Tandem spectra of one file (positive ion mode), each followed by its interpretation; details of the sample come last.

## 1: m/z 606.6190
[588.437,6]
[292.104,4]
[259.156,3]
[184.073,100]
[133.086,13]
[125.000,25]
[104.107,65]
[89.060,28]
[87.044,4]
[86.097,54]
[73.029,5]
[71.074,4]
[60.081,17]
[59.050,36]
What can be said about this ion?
Small ions: 104.107 C5H14NO+, 89.060 C4H9O2+, 86.097 C5H12N+, 73.029 C3H5O2+, 60.081 C3H10N+, 59.050 C3H7O+. Commonly read as 104.107 (choline), 89.060 (polyethylene glycol unit), though other structures fit. It comes off at 7.0 min.

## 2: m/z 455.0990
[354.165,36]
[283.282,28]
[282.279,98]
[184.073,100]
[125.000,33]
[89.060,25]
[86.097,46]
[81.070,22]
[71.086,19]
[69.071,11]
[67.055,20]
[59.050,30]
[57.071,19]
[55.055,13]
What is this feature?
Small ions: 89.060 C4H9O2+, 86.097 C5H12N+, 81.070 C6H9+, 71.086 C5H11+, 69.071 C5H9+, 67.055 C5H7+, 59.050 C3H7O+, 57.071 C4H9+, 55.055 C4H7+. Commonly read as 89.060 (polyethylene glycol unit), though other structures fit. It comes off at 7.0 min.

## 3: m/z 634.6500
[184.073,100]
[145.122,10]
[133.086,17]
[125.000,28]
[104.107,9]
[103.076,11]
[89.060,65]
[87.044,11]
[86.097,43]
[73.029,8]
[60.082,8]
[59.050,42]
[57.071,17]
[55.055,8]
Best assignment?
Small ions: 104.107 C5H14NO+, 89.060 C4H9O2+, 87.044 C4H7O2+, 86.097 C5H12N+, 73.029 C3H5O2+, 60.082 C3H10N+, 59.050 C3H7O+, 57.071 C4H9+, 55.055 C4H7+. Commonly read as 89.060 (polyethylene glycol unit), though other structures fit. It comes off at 7.0 min.

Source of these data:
Sample origin: Papio
Instrument: Q Exactive
Preparation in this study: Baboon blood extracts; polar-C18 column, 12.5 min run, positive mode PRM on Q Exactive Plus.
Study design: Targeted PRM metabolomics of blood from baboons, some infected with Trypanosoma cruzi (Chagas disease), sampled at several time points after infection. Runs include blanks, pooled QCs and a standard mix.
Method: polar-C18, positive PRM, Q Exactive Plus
Material: blood
Study: Massive UTEP BB Pos PRM 04192019
